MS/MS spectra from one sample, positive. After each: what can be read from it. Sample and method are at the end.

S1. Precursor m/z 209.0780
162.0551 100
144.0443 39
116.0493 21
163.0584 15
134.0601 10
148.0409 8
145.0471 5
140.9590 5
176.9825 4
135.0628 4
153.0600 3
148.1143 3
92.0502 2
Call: No formula scored well. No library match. Observed at 1.7 min.

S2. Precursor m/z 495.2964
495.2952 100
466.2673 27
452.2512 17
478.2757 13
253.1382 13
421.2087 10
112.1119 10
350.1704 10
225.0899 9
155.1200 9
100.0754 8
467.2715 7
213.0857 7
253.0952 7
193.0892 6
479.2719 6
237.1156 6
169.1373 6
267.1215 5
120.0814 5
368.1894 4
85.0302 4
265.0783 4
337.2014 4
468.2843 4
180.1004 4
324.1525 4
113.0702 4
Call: Likely formula C28H38N4O4 ([M+H]+, ion C28H39N4O4+). This scan alone may not settle the call. (p = 0.91). Observed at 3.3 min.
Fragment ions: 495.2952 C28H39N4O4+ (precursor); 468.2843 C27H38N3O4+ (loss of HCN); 466.2673 C27H36N3O4+ (loss of CH3N); 452.2512 C26H34N3O4+ (loss of C2H5N); 421.2087 C25H29N2O4+ (loss of C3H10N2); 337.2014 C20H25N4O+; 225.0899 C15H13O2+; 213.0857 C9H13N2O4+; 120.0814 C8H10N+; 113.0702 C5H9N2O+; 112.1119 C7H14N+; 100.0754 C5H10NO+

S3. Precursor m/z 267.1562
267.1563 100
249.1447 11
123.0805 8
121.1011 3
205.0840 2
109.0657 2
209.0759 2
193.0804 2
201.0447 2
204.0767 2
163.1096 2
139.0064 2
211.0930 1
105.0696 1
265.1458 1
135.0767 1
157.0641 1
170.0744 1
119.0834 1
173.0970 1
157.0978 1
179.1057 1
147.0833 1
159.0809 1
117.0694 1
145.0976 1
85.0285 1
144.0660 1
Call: Ion formula C15H23O4+; adduct and structure open. This scan alone may not settle the call. Observed at 3.8 min.

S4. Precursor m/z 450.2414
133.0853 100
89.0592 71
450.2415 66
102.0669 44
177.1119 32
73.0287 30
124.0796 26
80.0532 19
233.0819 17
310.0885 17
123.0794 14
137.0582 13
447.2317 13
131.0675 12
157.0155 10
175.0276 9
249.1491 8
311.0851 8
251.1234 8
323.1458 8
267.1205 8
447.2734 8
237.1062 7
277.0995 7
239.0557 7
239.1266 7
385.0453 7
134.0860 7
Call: Fragments with one fitting formula: 89.0592 C4H9O2+, 73.0287 C3H5O2+. No formula scored well. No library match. Observed at 4.3 min.

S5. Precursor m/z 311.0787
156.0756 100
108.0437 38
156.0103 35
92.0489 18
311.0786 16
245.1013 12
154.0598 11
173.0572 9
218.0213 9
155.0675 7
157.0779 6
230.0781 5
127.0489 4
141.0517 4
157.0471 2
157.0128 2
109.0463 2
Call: [M+H]+ of C12H14N4O4S, probably Sulfadimethoxine, COc1cc(NS(=O)(=O)c2ccc(N)cc2)nc(OC)n1. (p = 0.79). Observed at 4.3 min.
Fragment ions: 311.0786 C12H15N4O4S+ (precursor); 245.1013 C12H13N4O2+ (loss of H2O2S); 173.0572 C6H9N2O4+; 156.0756 C6H10N3O2+ from *Nc1cc(OC)nc(OC)n1; 154.0598 C6H8N3O2+ from *Nc1cc(OC)nc(OC)n1; 127.0489 C5H7N2O2+; 108.0437 C6H6NO+; 92.0489 C6H6N+ from *c1ccc(N)cc1
Possible structures for C12H14N4O4S [M+H]+ (probability): Sulfadimethoxine, COc1cc(NS(=O)(=O)c2ccc(N)cc2)nc(OC)n1 (79%); sulphamoprine, COc1cc(OC)nc(NS(=O)(=O)c2ccc(N)cc2)n1 (9%); Sulfadoxine, COc1ncnc(NS(=O)(=O)c2ccc(N)cc2)c1OC (5%); something else (7%)

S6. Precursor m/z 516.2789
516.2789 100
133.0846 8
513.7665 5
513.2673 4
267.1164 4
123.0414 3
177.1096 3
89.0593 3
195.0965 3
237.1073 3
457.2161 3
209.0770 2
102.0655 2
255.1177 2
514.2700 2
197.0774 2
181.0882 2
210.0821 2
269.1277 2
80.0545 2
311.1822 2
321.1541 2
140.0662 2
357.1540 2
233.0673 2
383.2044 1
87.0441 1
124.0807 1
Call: Fragments with one fitting formula: 89.0593 C4H9O2+, 87.0441 C4H7O2+. No formula scored well. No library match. Observed at 4.4 min.

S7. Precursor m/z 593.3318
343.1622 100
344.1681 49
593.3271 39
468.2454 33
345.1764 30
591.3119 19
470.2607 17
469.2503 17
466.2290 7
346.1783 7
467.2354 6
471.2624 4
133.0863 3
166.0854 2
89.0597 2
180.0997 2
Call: Likely formula C33H44N4O6 ([M+H]+, ion C33H45N4O6+). Likely class: Tetrapyrroles and derivatives. (p = 0.87). Observed at 4.6 min.
Fragment ions: 593.3271 C33H45N4O6+ (precursor); 470.2607 C26H36N3O5+; 469.2503 C30H33N2O3+; 468.2454 C26H34N3O5+; 467.2354 C30H31N2O3+; 466.2290 C26H32N3O5+; 345.1764 C14H25N4O6+
Possible structures for C33H44N4O6 [M+H]+ (probability): CCC1=C(C)C(=O)NC1CC1=NC(=Cc2[nH]c(CC3NC(=O)C(CC)C3C)c(C)c2CCC(=O)O)C(CCC(=O)O)=C1C (in silico) (12%); CCC=C(C)C(Cc1[nH]c(C=C2N=C(CC3NC(=O)C(C)=C3CC)C(C)=C2CCC(=O)O)c(CCC(=O)O)c1C)NC=O (4%); something else (84%)

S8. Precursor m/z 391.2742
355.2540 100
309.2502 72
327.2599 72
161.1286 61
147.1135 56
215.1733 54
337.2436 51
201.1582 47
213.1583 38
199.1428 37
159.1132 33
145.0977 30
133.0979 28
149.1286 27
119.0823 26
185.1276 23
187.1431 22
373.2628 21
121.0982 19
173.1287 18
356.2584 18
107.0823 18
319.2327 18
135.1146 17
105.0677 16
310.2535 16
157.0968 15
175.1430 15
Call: Mass differences fit H2O to 373.2628, 2 H2O to 355.2540, 3 H2O to 337.2436, CH2O2 + H2O to 327.2599. No formula scored well. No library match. Observed at 5.9 min.

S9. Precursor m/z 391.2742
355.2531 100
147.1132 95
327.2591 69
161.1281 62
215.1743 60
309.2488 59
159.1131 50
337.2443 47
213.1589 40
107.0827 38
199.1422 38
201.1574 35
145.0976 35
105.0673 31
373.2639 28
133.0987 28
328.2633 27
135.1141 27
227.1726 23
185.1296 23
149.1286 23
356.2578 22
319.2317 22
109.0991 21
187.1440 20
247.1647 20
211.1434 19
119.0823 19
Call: Mass differences fit H2O to 373.2639, 2 H2O to 355.2531, 3 H2O to 337.2443, CH2O2 + H2O to 327.2591. Formula candidates: C18H39N4O3S+ (score 0.09, explains 90%). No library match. Observed at 6.0 min.

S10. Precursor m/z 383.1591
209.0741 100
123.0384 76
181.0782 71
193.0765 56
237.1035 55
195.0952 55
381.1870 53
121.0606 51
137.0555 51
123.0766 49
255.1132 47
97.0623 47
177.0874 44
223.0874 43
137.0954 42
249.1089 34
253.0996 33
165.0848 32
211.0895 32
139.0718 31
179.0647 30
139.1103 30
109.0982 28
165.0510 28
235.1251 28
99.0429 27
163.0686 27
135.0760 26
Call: No formula scored well. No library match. Observed at 7.5 min.

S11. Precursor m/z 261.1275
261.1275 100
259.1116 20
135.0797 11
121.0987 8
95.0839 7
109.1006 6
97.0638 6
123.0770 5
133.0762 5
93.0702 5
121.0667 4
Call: Ion formula C19H17O+; adduct and structure open. This scan alone may not settle the call. Observed at 9.5 min.

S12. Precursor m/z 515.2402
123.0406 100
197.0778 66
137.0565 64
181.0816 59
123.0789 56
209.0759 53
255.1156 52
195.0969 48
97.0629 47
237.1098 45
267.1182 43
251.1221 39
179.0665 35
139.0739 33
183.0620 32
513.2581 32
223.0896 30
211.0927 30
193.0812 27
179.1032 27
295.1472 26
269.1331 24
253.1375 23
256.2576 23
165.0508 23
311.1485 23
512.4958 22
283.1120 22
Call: Tentative composition C21H35N6O9+. This spectrum alone may not be enough to confirm it. (p = 0.56). Observed at 9.5 min.
Fragment ions: 253.1375 C9H21N2O6+; 251.1221 C9H19N2O6+

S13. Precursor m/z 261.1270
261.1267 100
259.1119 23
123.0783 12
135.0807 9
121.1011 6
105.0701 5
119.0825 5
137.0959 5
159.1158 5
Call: Ion formula C19H17O+; adduct and structure open. This scan alone may not settle the call. Observed at 9.6 min.

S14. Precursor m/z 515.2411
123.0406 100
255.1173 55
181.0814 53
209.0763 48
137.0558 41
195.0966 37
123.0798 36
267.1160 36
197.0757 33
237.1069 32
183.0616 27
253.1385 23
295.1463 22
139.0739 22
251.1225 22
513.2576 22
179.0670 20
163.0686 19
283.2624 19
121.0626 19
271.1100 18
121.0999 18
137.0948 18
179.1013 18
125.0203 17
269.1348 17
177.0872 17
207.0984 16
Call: Tentative composition C21H35N6O9+. This spectrum alone may not be enough to confirm it. (p = 0.61). Observed at 10.0 min.
Fragment ions: 295.1463 C18H19N2O2+; 121.0999 C9H13+

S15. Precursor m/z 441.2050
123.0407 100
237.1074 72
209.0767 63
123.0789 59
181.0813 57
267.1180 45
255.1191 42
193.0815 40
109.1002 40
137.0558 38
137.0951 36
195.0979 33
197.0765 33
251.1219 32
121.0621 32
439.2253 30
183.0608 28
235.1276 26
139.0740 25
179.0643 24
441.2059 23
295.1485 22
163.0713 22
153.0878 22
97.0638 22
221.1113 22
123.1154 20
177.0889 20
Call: Tentative composition C20H34NaO9+. This scan alone may not settle the call. (p = 0.75). Observed at 10.1 min.
Fragment ions: 441.2059 C20H34NaO9+ (precursor); 295.1485 C14H24NaO5+; 193.0815 C9H14NaO3+; 177.0889 C9H14NaO2+; 163.0713 C8H12NaO2+; 153.0878 C7H14NaO2+; 121.0621 C6H10NaO+

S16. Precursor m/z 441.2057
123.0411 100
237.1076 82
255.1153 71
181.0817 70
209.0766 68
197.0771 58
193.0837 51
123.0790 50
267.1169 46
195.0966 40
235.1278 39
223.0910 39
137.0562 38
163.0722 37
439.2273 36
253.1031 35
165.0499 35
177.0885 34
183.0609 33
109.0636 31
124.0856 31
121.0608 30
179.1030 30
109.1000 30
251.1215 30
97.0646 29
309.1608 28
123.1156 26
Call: Likely formula C20H34O9 ([M+Na]+, ion C20H34NaO9+). This scan alone may not settle the call. (p = 0.74). Observed at 10.1 min.
Fragment ions: 253.1031 C11H18NaO5+; 193.0837 C9H14NaO3+; 183.0609 C7H12NaO4+; 179.1030 C9H16NaO2+; 177.0885 C9H14NaO2+; 163.0722 C8H12NaO2+; 121.0608 C6H10NaO+; 97.0646 C6H9O+

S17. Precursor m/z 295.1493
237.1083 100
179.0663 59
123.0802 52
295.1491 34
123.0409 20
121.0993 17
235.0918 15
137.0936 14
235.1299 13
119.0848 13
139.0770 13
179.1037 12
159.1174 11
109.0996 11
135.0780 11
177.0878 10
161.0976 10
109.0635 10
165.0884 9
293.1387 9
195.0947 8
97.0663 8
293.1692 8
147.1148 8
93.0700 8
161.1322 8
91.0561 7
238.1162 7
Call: Tentative composition C14H24NaO5+. May be an in-source fragment. (p = 0.50). Observed at 10.4 min.
Fragment ions: 295.1491 C14H24NaO5+ (precursor); 235.1299 C12H20NaO3+ (loss of C2H4O2); 235.0918 C11H16NaO4+ (loss of C3H8O); 179.1037 C9H16NaO2+; 179.0663 C8H12NaO3+; 177.0878 C9H14NaO2+; 165.0884 C8H14NaO2+; 161.1322 C12H17+; 161.0976 C11H13O+; 159.1174 C12H15+; 139.0770 C8H11O2+; 137.0936 C7H14NaO+; 135.0780 C7H12NaO+; 97.0663 C6H9O+; 93.0700 C7H9+

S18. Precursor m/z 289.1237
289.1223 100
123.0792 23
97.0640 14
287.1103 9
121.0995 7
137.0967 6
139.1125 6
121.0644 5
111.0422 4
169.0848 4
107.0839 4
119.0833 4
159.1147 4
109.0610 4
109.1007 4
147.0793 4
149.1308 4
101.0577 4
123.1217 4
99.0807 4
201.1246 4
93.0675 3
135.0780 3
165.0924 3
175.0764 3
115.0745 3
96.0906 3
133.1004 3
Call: Mass differences fit C6H12O6 to 109.0610. Formula candidates: C11H22NaO7+ (score 0.12, explains 88%). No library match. Observed at 10.5 min.

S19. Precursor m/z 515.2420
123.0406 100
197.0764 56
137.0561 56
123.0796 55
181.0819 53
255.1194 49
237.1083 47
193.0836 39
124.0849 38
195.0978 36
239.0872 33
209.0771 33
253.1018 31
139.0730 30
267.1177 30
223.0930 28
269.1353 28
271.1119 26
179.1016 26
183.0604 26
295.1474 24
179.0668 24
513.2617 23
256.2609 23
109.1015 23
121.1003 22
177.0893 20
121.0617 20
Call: Tentative composition C21H35N6O9+. This spectrum alone may not be enough to confirm it. (p = 0.64). Observed at 10.5 min.
Fragment ions: 295.1474 C11H23N2O7+; 183.0604 C4H11N2O6+; 179.1016 C6H15N2O4+; 121.1003 C9H13+; 121.0617 C3H9N2O3+; 109.1015 C8H13+

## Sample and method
Sample origin: Homo sapiens
Instrument: maXis
Sample: material: feces (swab extract); method: C18 RP-UHPLC, positive ESI, Bruker maXis Impact HD; extract: 90% ethanol, resuspended in 50% methanol
Dataset: feeding study
Repository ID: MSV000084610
